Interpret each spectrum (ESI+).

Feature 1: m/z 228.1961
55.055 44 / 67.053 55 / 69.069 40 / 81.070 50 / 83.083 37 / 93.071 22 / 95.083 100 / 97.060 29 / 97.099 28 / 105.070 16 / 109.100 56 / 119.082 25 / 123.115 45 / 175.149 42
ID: Ion formula C13H26NO2+; adduct and structure open. Much of the strong signal is not assigned to this ion. Observed at 22.1 min.

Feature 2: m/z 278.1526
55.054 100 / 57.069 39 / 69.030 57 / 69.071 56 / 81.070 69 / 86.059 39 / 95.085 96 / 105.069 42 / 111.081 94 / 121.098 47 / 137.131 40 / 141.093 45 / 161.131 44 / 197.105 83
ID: By mass alone: 95.085 C7H11+, 86.059 C4H8NO+, 81.070 C6H9+, 69.071 C5H9+, 57.069 C4H9+, 55.054 C4H7+. Tentative formulas, best first: C12H25NO4P+ (60% of fragment height). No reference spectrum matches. Observed at 22.1 min.

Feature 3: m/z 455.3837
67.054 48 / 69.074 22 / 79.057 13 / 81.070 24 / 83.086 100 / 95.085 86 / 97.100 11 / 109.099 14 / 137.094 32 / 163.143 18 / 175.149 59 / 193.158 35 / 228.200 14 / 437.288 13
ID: Likely formula C13H25NO2 ([2M+H]+, ion C26H51N2O4+). Another ion of the same compound would help confirm this. (p = 0.72). Observed at 22.2 min.
Fragment ions: m/z 67.054 C5H7+; m/z 81.070 C6H9+; m/z 83.086 C6H11+; m/z 95.085 C7H11+; m/z 97.100 C7H13+; m/z 163.143 C7H19N2O2+; m/z 175.149 C13H19+; m/z 193.158 C13H21O+

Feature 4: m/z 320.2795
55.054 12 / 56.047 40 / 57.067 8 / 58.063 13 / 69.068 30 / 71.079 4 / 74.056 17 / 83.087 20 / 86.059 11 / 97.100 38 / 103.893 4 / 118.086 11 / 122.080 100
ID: Tentative composition C17H38NO4+. A better scan would help confirm this. Observed at 22.3 min.

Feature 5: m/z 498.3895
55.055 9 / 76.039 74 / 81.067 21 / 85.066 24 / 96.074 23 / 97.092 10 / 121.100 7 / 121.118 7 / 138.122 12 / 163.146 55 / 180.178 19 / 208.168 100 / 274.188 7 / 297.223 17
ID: By mass alone: 76.039 C2H6NO2+, 55.055 C4H7+. No confident formula. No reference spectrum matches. Observed at 22.3 min.

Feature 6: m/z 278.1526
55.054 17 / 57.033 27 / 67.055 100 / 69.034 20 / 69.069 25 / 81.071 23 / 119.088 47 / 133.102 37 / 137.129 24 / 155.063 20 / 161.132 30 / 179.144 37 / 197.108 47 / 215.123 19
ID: By mass alone: 133.102 C10H13+, 69.069 C5H9+, 67.055 C5H7+, 57.033 C3H5O+, 55.054 C4H7+. No confident formula. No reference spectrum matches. Observed at 22.3 min.

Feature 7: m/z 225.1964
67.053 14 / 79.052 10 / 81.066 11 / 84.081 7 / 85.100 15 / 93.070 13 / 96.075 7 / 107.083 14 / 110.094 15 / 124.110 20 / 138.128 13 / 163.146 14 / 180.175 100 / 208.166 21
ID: Ion formula C13H25N2O+; adduct and structure open. A better scan would help confirm this. (p = 0.97). Observed at 22.4 min.
Fragment ions: m/z 67.053 C5H7+ loss of C8H18N2O; m/z 84.081 C5H10N+ loss of C8H15NO; m/z 85.100 C6H13+ loss of C7H12N2O; m/z 93.070 C7H9+ loss of C6H16N2O; m/z 138.128 C9H16N+ loss of C4H9NO; m/z 180.175 C12H22N+ loss of CH3NO

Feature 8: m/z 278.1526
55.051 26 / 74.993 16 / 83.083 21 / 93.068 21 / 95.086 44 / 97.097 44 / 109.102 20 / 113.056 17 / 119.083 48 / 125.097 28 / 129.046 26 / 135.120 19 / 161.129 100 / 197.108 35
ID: By mass alone: 125.097 C8H13O+, 109.102 C8H13+, 95.086 C7H11+. No confident formula. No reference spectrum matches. Observed at 22.4 min.

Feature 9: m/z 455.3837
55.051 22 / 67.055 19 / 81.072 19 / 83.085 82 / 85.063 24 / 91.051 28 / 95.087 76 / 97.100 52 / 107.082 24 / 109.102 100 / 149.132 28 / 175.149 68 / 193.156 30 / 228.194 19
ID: By mass alone: 149.132 C11H17+, 109.102 C8H13+, 97.100 C7H13+, 83.085 C6H11+, 67.055 C5H7+. No confident formula. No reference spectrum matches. Observed at 22.4 min.

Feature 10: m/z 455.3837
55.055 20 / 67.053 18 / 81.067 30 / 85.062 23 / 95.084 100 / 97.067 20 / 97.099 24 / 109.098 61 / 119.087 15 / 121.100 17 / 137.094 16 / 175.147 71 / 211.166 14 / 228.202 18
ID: By mass alone: 119.087 C9H11+, 55.055 C4H7+. No confident formula. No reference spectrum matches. Observed at 22.4 min.

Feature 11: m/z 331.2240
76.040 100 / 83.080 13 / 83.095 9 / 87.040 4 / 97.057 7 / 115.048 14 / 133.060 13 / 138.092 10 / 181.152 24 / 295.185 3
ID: Likely formula C16H30N2O5 ([M+H]+, ion C16H31N2O5+). Likely class: Carboxylic acids and derivatives. A better scan would help confirm this. (p = 0.86). Observed at 22.4 min.
Candidates for C16H30N2O5 [M+H]+, with the chance of each: CCCCCCCCCC(O)CC(=O)NCC(=O)NCC(=O)O (in silico) 16%; none of these 84%
Fragment ions: m/z 76.040 C2H6NO2+; m/z 133.060 C4H9N2O3+ loss of C12H22O2; m/z 138.092 C8H12NO+ loss of C8H19NO4

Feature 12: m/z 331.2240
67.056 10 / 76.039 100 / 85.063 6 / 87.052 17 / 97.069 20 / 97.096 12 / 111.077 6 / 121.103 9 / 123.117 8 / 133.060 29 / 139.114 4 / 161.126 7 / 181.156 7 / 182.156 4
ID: By mass alone: 123.117 C9H15+, 76.039 C2H6NO2+. No confident formula. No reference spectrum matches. Observed at 22.5 min.

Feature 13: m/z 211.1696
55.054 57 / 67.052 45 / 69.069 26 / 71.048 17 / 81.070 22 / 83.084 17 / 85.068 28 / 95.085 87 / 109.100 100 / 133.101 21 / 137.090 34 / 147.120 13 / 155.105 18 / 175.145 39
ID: Ion formula C13H23O2+; adduct and structure open. A better scan would help confirm this. Observed at 22.5 min.

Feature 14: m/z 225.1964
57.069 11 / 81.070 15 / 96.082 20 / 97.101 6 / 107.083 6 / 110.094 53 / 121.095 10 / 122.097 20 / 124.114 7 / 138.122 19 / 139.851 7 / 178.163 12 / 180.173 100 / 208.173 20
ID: Likely formula C13H24N2O ([M+H]+, ion C13H25N2O+). Observed at 22.6 min.

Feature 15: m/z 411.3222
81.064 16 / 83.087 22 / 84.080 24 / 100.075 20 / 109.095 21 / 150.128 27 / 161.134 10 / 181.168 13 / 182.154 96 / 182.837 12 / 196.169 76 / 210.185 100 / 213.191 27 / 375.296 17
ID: Tentative composition C23H43N2O4+. (p = 0.61). Observed at 22.6 min.
Fragment ions: m/z 84.080 C5H10N+; m/z 100.075 C5H10NO+; m/z 150.128 C10H16N+; m/z 182.154 C11H20NO+; m/z 196.169 C12H22NO+; m/z 210.185 C13H24NO+

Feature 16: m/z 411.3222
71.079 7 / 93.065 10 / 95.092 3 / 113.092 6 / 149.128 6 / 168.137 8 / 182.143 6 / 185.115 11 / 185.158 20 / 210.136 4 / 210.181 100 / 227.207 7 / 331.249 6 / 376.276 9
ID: Tentative composition C23H43N2O4+. A better scan would help confirm this. Much of the strong signal is not assigned to this ion. Observed at 22.8 min.

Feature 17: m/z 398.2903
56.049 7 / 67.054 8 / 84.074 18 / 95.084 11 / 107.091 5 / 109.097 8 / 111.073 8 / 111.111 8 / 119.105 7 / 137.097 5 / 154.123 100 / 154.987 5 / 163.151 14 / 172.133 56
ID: Tentative composition C22H40NO5+. A better scan would help confirm this. (p = 0.85). Observed at 23.8 min.
Fragment ions: m/z 56.049 C3H6N+; m/z 67.054 C5H7+; m/z 137.097 C9H13O+; m/z 154.123 C9H16NO+; m/z 172.133 C9H18NO2+

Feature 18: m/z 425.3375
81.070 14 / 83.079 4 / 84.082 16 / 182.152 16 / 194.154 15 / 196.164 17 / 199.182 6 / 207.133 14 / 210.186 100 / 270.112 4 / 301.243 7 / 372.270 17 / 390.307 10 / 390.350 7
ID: Tentative composition C24H45N2O4+. A better scan would help confirm this. (p = 0.75). Observed at 23.8 min.
Fragment ions: m/z 81.070 C6H9+; m/z 84.082 C5H10N+; m/z 182.152 C11H20NO+; m/z 194.154 C12H20NO+; m/z 199.182 C11H23N2O+; m/z 207.133 C8H19N2O4+; m/z 210.186 C13H24NO+

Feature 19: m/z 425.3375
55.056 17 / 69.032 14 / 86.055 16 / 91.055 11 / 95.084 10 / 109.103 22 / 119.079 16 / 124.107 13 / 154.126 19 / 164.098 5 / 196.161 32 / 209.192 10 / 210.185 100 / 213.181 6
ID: Tentative composition C24H45N2O4+. A better scan would help confirm this. Much of the strong signal is not assigned to this ion. Observed at 23.9 min.

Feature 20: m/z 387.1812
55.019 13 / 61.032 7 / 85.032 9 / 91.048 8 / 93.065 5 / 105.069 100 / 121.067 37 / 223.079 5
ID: Likely formula C22H26O6 ([M+H]+, ion C22H27O6+). A better scan would help confirm this. (p = 0.86). Observed at 24.1 min.
Candidates for C22H26O6 [M+H]+, with the chance of each: Cc1ccc(C2OC3COC(c4ccc(C)cc4)OC3C(C(O)CO)O2)cc1 46%; Cc1ccc(C2OCC(C3OC(c4ccc(C)cc4)OC3C(O)CO)O2)cc1 5%; Cc1ccc(C2OCC(C(O)C(O)C3COC(c4ccc(C)cc4)O3)O2)cc1 3%; none of these 46%
Fragment ions: m/z 105.069 C8H9+

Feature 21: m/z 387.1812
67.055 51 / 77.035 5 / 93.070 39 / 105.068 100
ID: Ion formula C22H27O6+; adduct and structure open. A better scan would help confirm this. Much of the strong signal is not assigned to this ion. Observed at 24.3 min.

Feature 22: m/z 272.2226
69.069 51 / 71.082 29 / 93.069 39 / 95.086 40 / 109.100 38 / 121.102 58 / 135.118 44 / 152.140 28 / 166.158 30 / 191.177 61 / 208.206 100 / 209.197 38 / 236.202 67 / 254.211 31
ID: Likely formula C15H29NO3 ([M+H]+, ion C15H30NO3+). (p = 0.86). Observed at 24.4 min.
Candidates for C15H29NO3 [M+H]+, with the chance of each: 15-amino-15-oxopentadecanoic acid, NC(=O)CCCCCCCCCCCCCC(=O)O (in silico) 12%; none of these 88%
Fragment ions: m/z 69.069 C5H9+; m/z 93.069 C7H9+ loss of C8H21NO3; m/z 95.086 C7H11+ loss of C8H19NO3; m/z 121.102 C9H13+ loss of C6H17NO3; m/z 135.118 C10H15+ loss of C5H15NO3; m/z 166.158 C11H20N+ loss of C4H10O3; m/z 208.206 C14H26N+ loss of CH2O2 + H2O; m/z 236.202 C15H26NO+ loss of 2 H2O; m/z 254.211 C15H28NO2+ loss of H2O

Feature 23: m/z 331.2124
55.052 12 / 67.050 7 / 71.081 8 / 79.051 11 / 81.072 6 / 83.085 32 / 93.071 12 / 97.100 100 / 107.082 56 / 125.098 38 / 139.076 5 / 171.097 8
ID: By mass alone: 97.100 C7H13+, 83.085 C6H11+. No confident formula. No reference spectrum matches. Observed at 24.4 min.

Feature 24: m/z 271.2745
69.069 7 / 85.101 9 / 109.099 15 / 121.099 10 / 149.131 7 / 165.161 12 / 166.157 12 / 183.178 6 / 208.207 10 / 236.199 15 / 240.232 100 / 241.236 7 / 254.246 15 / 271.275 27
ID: Likely formula C16H34N2O ([M+H]+, ion C16H35N2O+). (p = 0.93). Observed at 24.5 min.
Candidates for C16H34N2O [M+H]+, with the chance of each: N-[3-(methylamino)propyl]dodecanamide, CCCCCCCCCCCC(=O)NCCCNC 30%; N-(3-aminopropyl)-N-methyldodecanamide, CCCCCCCCCCCC(=O)N(C)CCCN 7%; none of these 63%
Fragment ions: m/z 69.069 C5H9+; m/z 85.101 C6H13+ loss of C10H22N2O; m/z 149.131 C11H17+ loss of C5H18N2O; m/z 208.207 C14H26N+ loss of C2H9NO; m/z 240.232 C15H30NO+ loss of CH5N; m/z 254.246 C16H32NO+ loss of NH3; m/z 271.275 C16H35N2O+ precursor

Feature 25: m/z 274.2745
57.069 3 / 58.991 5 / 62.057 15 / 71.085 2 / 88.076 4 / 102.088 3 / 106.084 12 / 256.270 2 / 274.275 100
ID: Likely formula C16H35NO2 ([M+H]+, ion C16H36NO2+). Observed at 24.7 min.

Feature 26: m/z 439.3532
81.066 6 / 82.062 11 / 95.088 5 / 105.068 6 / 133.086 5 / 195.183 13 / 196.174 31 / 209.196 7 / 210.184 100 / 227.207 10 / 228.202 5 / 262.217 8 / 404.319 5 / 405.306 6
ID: Tentative composition C25H47N2O4+. (p = 0.59). Observed at 24.8 min.
Fragment ions: m/z 210.184 C13H24NO+; m/z 262.217 C17H28NO+ loss of C8H19NO3; m/z 404.319 C25H42NO3+ loss of H2O + NH3

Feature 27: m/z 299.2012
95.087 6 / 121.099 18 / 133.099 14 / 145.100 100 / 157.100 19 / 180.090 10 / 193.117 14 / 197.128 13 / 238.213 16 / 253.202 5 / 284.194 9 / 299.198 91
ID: Tentative composition C20H27O2+. (p = 0.87). Observed at 24.8 min.
Candidates for C20H26O2 [M+H]+, with the chance of each: CC12CCC3C(CCC4=CC(=O)C5CC5C43C)C1CCC2=O 13%; none of these 87%
Fragment ions: m/z 145.100 C11H13+ loss of C9H14O2; m/z 157.100 C12H13+ loss of C8H14O2; m/z 299.198 C20H27O2+ precursor

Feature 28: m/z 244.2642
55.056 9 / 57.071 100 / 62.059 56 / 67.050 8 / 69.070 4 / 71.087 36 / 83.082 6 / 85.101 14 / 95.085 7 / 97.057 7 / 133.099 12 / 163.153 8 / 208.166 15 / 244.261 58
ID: Tentative composition C15H34NO+. A better scan would help confirm this. Observed at 25.0 min.

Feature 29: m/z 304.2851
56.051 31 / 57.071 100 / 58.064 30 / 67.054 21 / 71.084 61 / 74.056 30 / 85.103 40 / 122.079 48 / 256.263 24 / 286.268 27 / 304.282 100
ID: By mass alone: 71.084 C5H11+, 58.064 C3H8N+, 57.071 C4H9+, 56.051 C3H6N+. No confident formula. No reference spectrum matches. Observed at 25.1 min.

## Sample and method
Organism: Vibrio cholerae
Acquired on: 6530A Q-TOF LC/MS
Sample: medium: Lysogeny Broth; strain: O1 El Tor A1552 smooth variant
Project: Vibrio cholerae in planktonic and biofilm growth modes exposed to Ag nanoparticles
